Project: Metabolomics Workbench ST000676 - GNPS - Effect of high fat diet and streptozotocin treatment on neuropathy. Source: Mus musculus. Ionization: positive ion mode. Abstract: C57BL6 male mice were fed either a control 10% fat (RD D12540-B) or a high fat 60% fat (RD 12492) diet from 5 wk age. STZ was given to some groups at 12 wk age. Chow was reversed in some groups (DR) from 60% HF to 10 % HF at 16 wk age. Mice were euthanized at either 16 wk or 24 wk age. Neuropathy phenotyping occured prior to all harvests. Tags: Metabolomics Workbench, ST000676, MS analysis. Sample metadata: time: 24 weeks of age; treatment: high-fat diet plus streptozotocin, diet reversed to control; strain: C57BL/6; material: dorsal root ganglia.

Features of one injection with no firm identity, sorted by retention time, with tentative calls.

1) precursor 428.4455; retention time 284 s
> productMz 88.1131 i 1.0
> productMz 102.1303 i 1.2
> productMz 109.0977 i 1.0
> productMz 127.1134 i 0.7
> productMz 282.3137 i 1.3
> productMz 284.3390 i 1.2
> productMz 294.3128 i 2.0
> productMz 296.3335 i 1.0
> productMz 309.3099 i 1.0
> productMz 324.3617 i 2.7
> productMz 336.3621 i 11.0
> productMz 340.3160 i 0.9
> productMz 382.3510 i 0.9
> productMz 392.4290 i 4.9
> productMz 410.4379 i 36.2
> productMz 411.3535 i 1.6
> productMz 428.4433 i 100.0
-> Ranked ion formulas (unconfirmed): C27H58NO2+ 0.89. Top candidate: [M+H]+ of C27H57NO2. Assuming C27H58NO2+: main product ions: 410.4379 C27H56NO+, 324.3617 C22H46N+.

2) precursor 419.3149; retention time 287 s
> productMz 57.0736 i 5.5
> productMz 71.0866 i 14.5 ann C5H11+
> productMz 85.1025 i 9.4
> productMz 121.0312 i 1.8
> productMz 127.1479 i 14.2 ann C9H19+
> productMz 149.0233 i 61.5 ann C8H5O3+
> productMz 167.0359 i 3.2
> productMz 275.1633 i 17.1 ann C17H23O3+
> productMz 293.1755 i 11.5 ann C17H25O4+
> productMz 419.3147 i 100.0 ann precursor
-> [M+H]+ of C26H42O4; probably Diisononyl phthalate, CC(C)CCCCCCOC(=O)c1ccccc1C(=O)OCCCCCCC(C)C or a near isomer. Estimated probability 0.76.
Candidates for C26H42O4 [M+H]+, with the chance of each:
  Diisononyl phthalate, CC(C)CCCCCCOC(=O)c1ccccc1C(=O)OCCCCCCC(C)C, p=0.76
  Bis(3,5,5-trimethylhexyl) phthalate, CC(CCOC(=O)c1ccccc1C(=O)OCCC(C)CC(C)(C)C)CC(C)(C)C, p=0.08
  other, p=0.16

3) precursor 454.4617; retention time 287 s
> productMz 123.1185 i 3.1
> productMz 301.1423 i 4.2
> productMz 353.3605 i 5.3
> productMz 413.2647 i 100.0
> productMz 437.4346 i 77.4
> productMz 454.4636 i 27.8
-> Best ion formula, uncertain: C29H60NO2+.

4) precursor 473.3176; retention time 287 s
> productMz 249.0688 i 12.4
> productMz 305.1309 i 22.7 ann C17H22O3P+
> productMz 361.1926 i 71.6 ann C21H30O3P+
> productMz 417.2551 i 53.1 ann C25H38O3P+
> productMz 473.3181 i 100.0 ann precursor
-> Best ion formula, uncertain: C29H46O3P+. Estimated probability 0.72.
Candidates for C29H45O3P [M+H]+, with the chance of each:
  CC(C)(C)c1ccc(OP(C)(=O)Oc2ccc(C(C)(C)C)cc2C(C)(C)C)c(C(C)(C)C)c1, p=0.30
  bis(2,4-ditert-butylphenyl) methyl phosphite, COP(Oc1ccc(C(C)(C)C)cc1C(C)(C)C)Oc1ccc(C(C)(C)C)cc1C(C)(C)C, p=0.11
  Cc1cc(C(C)(C)C)c(OP(O)Oc2ccc(C(C)(C)C)cc2C(C)(C)C)c(C(C)(C)C)c1, p=0.04
  Cc1cc(C(C)(C)C)cc(C(C)(C)C)c1OP(O)Oc1ccc(C(C)(C)C)cc1C(C)(C)C, p=0.03
  other, p=0.52

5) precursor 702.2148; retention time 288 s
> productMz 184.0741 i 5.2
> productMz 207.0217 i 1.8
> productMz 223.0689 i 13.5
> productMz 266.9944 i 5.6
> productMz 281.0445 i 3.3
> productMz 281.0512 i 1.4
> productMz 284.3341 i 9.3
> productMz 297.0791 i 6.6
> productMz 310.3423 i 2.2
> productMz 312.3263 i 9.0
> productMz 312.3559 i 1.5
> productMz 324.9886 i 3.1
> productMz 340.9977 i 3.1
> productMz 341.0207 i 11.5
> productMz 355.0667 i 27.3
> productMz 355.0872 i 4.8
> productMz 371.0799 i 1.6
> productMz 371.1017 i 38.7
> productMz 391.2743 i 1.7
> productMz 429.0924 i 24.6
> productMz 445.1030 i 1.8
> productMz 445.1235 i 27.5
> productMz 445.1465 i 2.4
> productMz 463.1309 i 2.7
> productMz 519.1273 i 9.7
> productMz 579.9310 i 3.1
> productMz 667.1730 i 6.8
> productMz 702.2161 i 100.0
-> Reads as siloxane background ion. Estimated probability 0.95.

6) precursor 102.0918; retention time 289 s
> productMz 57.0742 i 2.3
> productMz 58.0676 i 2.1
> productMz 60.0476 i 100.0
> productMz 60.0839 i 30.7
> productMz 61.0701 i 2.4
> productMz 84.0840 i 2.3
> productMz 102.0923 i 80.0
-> Best ion formula, uncertain: C5H12NO+.

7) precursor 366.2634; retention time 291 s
> productMz 88.1130 i 100.0 ann C5H14N+
> productMz 279.0901 i 3.9
> productMz 280.2990 i 8.7
> productMz 284.2953 i 7.2
> productMz 324.3275 i 2.0
> productMz 366.2619 i 33.4 ann precursor
-> Best ion formula, uncertain: C21H36NO4+. A better scan would help confirm this. Estimated probability 0.70.

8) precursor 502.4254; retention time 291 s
> productMz 121.0230 i 2.3
> productMz 149.0603 i 5.7 ann C9H9O2+
> productMz 165.0905 i 2.5 ann C10H13O2+
> productMz 191.1023 i 1.8
> productMz 204.0983 i 2.7
> productMz 232.1307 i 2.8
> productMz 233.2037 i 0.8
> productMz 247.2012 i 1.1
> productMz 282.3069 i 1.6
> productMz 282.3222 i 2.5
> productMz 291.2389 i 1.8
> productMz 312.3222 i 2.1
> productMz 322.3528 i 1.9
> productMz 338.3433 i 12.7 ann C22H44NO+
> productMz 338.3668 i 1.0
> productMz 359.2078 i 1.3
> productMz 361.2920 i 0.7
> productMz 401.2258 i 1.4
> productMz 442.3465 i 0.7
> productMz 442.3694 i 5.0 ann C29H48NO2+
> productMz 444.3882 i 1.8
> productMz 456.3848 i 11.0 ann C30H50NO2+
> productMz 467.3559 i 0.7
> productMz 467.3788 i 1.1
> productMz 484.4131 i 32.9 ann C32H54NO2+
> productMz 485.2987 i 1.9
> productMz 485.3416 i 8.0
> productMz 502.4242 i 100.0 ann precursor
-> Best ion formula, uncertain: C32H56NO3+. Estimated probability 0.53.
Candidates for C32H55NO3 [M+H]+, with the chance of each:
  CCCCN(C)C(=O)CCCCCCCC1CC2CC(=O)CCC2(C)C2CCC3(C)C(O)CCC3C12, p=0.07
  3-phenyl-2-(tricosanoylamino)propanoic acid, CCCCCCCCCCCCCCCCCCCCCCC(=O)NC(Cc1ccccc1)C(=O)O (in silico), p=0.07
  CC(C)CCNC(=O)CCCCCCCC1CC2CC(=O)CCC2(C)C2CCC3(C)C(O)CCC3C12, p=0.04
  other, p=0.82

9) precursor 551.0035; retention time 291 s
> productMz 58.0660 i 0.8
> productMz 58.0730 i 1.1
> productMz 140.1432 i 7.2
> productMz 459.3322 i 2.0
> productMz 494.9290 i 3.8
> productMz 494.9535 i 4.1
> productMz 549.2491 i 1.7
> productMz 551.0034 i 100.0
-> Fragments with one fitting formula: 140.1432 C9H18N+, 58.0660 C3H8N+.

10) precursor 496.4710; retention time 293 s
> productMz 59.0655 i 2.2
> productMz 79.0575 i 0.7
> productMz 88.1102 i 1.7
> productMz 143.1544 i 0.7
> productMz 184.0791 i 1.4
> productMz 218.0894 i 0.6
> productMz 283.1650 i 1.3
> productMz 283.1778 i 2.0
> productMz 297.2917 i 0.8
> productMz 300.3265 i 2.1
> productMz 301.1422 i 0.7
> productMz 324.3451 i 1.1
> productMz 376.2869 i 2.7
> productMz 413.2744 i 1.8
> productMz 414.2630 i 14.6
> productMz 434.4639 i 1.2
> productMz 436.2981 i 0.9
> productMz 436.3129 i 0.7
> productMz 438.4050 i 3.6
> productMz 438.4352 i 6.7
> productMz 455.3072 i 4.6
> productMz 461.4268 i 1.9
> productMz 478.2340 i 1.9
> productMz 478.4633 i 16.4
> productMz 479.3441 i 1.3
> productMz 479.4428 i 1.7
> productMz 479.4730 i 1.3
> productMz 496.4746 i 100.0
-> Best ion formula, uncertain: C31H62NO3+.

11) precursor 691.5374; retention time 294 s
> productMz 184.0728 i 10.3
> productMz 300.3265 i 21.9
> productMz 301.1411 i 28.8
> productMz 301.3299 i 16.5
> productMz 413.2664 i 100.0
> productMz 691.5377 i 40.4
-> Ranked ion formulas (unconfirmed): C37H76N2O7P+ 0.27; C39H71N4O6+ 0.08.

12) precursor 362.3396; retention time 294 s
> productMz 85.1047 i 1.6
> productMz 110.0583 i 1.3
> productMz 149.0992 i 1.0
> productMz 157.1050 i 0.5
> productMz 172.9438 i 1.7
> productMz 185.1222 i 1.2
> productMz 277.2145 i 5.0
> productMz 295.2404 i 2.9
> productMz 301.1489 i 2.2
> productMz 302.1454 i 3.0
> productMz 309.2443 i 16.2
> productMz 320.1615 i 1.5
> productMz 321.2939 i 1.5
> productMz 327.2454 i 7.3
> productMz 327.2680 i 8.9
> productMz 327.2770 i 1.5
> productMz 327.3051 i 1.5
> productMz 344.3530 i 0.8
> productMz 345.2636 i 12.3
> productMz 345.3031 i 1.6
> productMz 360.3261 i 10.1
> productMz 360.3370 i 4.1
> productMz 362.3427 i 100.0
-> Best ion formula, uncertain: C22H45NNaO+. Another ion of the same compound would help confirm this.

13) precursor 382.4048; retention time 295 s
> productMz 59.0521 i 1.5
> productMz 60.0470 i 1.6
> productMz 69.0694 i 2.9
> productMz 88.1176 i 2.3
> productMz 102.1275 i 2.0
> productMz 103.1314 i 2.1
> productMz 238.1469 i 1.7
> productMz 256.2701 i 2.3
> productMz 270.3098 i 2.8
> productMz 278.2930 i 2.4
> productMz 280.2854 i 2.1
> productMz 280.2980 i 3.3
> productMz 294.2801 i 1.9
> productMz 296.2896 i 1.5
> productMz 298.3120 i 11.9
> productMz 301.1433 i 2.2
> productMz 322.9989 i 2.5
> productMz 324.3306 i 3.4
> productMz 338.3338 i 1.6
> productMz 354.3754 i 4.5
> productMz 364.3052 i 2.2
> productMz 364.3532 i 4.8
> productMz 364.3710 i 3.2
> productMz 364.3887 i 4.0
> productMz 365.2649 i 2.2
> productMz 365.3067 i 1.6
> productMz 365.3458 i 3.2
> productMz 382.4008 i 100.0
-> Precursor loses C2H4 to 354.3754. Fragments with one fitting formula: 102.1275 C6H16N+, 69.0694 C5H9+.

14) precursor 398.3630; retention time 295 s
> productMz 59.0632 i 2.9
> productMz 88.1106 i 1.4
> productMz 100.0761 i 1.3
> productMz 114.0891 i 2.5
> productMz 280.2973 i 3.9
> productMz 280.3084 i 2.4
> productMz 282.3180 i 25.7
> productMz 284.2893 i 3.0
> productMz 296.3354 i 9.3
> productMz 298.3072 i 7.9
> productMz 312.3280 i 5.7 ann C20H42NO+
> productMz 324.3203 i 5.7
> productMz 324.3444 i 2.1
> productMz 338.3442 i 25.5 ann C22H44NO+
> productMz 339.3356 i 2.8
> productMz 342.3357 i 60.4 ann C21H44NO2+
> productMz 354.3472 i 1.9
> productMz 356.3535 i 8.8 ann C22H46NO2+
> productMz 366.3739 i 8.6
> productMz 380.3968 i 2.0
> productMz 380.4239 i 1.5
> productMz 381.3752 i 22.4
> productMz 398.3659 i 100.0 ann precursor
-> Best ion formula, uncertain: C24H48NO3+. A better scan would help confirm this. Estimated probability 0.74.

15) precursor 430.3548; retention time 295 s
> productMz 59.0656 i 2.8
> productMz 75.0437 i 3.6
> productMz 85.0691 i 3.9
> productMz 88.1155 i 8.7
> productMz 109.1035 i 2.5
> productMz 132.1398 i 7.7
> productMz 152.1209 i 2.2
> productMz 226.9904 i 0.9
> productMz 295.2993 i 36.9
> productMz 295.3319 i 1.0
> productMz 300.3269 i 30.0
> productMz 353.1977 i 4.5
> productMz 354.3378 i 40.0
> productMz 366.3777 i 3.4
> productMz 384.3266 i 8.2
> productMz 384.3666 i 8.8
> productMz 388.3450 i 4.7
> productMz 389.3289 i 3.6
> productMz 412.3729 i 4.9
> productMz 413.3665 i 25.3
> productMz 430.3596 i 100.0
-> Precursor loses C2H2O to 388.3450. Fragments with one fitting formula: 75.0437 C3H7O2+. Ranked ion formulas (unconfirmed): C24H48NO5+ 0.38.

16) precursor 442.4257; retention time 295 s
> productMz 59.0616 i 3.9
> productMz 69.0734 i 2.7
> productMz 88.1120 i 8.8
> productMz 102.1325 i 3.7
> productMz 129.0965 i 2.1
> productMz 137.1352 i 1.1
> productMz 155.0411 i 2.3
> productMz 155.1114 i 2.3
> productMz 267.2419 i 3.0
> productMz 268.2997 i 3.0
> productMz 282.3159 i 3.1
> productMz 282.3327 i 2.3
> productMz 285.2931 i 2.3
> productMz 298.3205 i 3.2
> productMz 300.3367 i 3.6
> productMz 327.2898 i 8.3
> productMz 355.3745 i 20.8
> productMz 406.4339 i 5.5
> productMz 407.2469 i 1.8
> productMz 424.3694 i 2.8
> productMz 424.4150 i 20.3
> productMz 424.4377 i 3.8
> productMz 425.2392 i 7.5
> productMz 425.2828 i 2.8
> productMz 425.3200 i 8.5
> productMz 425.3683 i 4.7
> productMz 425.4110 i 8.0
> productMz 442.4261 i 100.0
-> C27H56NO3+; most likely C27H55NO3 as [M+H]+. No structure assigned.

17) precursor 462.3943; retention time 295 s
> productMz 58.0710 i 1.8
> productMz 100.0803 i 1.2
> productMz 252.2707 i 1.5
> productMz 254.2830 i 35.3 ann C17H36N+
> productMz 296.2949 i 6.2 ann C19H38NO+
> productMz 341.0148 i 3.7
> productMz 429.0879 i 1.4
> productMz 444.3815 i 58.8 ann C29H50NO2+
> productMz 445.1225 i 6.0
> productMz 445.3373 i 2.0
> productMz 445.4022 i 6.2
> productMz 462.3925 i 100.0 ann precursor
-> C29H52NO3+; most likely C29H51NO3 as [M+H]+. No structure assigned. Estimated probability 0.72.

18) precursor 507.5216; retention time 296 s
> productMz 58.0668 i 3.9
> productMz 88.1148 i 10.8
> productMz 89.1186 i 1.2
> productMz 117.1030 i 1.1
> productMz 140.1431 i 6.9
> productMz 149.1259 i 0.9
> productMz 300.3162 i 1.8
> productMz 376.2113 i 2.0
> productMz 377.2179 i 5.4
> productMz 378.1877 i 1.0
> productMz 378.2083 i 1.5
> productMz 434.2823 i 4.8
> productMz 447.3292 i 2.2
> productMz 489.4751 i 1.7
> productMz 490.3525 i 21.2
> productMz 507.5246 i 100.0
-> Fragments with one fitting formula: 140.1431 C9H18N+, 117.1030 C5H13N2O+.

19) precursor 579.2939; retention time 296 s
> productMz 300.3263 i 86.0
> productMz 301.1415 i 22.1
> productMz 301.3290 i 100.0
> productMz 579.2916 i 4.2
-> Best ion formula, uncertain: C32H44NaO8+. A better scan would help confirm this. Much of the strong signal is not assigned to this ion.
